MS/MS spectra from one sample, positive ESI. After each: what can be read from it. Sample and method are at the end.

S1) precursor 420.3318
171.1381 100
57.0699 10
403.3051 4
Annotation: [M+NH4]+ of C22H42O6, probably Triethylene glycol bis(2-ethylhexanoate), CCCCC(CC)C(=O)OCCOCCOCCOC(=O)C(CC)CCCC.
Candidates for C22H42O6 [M+NH4]+, with the chance of each: Triethylene glycol bis(2-ethylhexanoate), CCCCC(CC)C(=O)OCCOCCOCCOC(=O)C(CC)CCCC (86%); other (14%)

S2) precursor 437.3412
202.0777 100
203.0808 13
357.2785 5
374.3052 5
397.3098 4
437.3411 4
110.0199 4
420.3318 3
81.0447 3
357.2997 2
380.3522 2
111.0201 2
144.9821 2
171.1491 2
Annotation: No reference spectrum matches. Candidate ion formulas, none certain: C30H45O2+ (37% of fragment height).

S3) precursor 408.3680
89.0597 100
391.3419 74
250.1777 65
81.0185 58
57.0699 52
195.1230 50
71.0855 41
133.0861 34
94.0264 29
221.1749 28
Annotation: Likely formula C22H46O5 ([M+NH4]+, ion C22H50NO5+).
Candidates for C22H46O5 [M+NH4]+, with the chance of each: 2-[2-[2-(2-tetradecoxyethoxy)ethoxy]ethoxy]ethanol, CCCCCCCCCCCCCCOCCOCCOCCOCCO (41%); other (59%)

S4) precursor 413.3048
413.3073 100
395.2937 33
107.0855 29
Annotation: Ion formula C27H41O3+; adduct and structure open. Likely class: Steroids and steroid derivatives.

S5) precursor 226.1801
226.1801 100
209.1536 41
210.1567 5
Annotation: Ion formula C13H24NO2+; adduct and structure open.

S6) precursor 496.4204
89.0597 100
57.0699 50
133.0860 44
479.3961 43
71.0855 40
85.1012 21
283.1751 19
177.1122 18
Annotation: Tentatively 3,6,9,12,15,18-Hexaoxadotriacontan-1-ol, CCCCCCCCCCCCCCOCCOCCOCCOCCOCCOCCO or a related isomer (C26H54O7, [M+NH4]+).
Candidates for C26H54O7 [M+NH4]+, with the chance of each: 3,6,9,12,15,18-Hexaoxadotriacontan-1-ol, CCCCCCCCCCCCCCOCCOCCOCCOCCOCCOCCO (59%); other (41%)

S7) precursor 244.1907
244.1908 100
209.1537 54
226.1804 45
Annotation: Ion formula C13H26NO3+; adduct and structure open. Another ion of the same compound would help confirm this.

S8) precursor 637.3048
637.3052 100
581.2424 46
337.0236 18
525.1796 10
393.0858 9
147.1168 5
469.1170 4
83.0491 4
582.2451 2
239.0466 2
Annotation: Tentative composition C33H51O8P2+.
Candidates for C33H50O8P2 [M+H]+, with the chance of each: CC(C)(C)c1ccc(OP2(=O)OCC3(CO2)COP(=O)(Oc2ccc(C(C)(C)C)cc2C(C)(C)C)OC3)c(C(C)(C)C)c1 (47%); other (53%)

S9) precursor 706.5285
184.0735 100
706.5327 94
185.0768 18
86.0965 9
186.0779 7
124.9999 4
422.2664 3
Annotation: Probably PC 30:1, C38H74NO8P, as [M+H]+. The selected precursor is its M+2 isotope peak.

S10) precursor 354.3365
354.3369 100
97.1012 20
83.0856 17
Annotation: Ion formula C22H44NO2+; adduct and structure open.

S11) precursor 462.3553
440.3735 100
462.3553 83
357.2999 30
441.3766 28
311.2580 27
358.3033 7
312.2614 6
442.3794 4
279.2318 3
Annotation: Tentative composition C26H49NNaO4+. Another ion of the same compound would help confirm this.

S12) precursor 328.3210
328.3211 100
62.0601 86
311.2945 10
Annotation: [M+H]+ of C20H41NO2; probably NAE 18:0, CCCCCCCCCCCCCCCCCC(=O)NCCO or a near isomer. Likely class: Organonitrogen compounds.
Candidates for C20H41NO2 [M+H]+, with the chance of each: NAE 18:0, CCCCCCCCCCCCCCCCCC(=O)NCCO (11%); other (89%)

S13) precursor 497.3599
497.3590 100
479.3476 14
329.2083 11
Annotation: Tentative composition C30H50NaO4+.

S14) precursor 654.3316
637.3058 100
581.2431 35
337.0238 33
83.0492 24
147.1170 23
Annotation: Tentatively CC(C)(C)c1ccc(OP2(=O)OCC3(CO2)COP(=O)(Oc2ccc(C(C)(C)C)cc2C(C)(C)C)OC3)c(C(C)(C)C)c1 (C33H50O8P2, [M+NH4]+). A better scan would help confirm this.
Candidates for C33H50O8P2 [M+NH4]+, with the chance of each: CC(C)(C)c1ccc(OP2(=O)OCC3(CO2)COP(=O)(Oc2ccc(C(C)(C)C)cc2C(C)(C)C)OC3)c(C(C)(C)C)c1 (58%); other (42%)

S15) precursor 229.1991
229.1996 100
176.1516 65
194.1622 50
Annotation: Tentative composition C13H26NO2+. The selected precursor is its M+1 isotope peak.
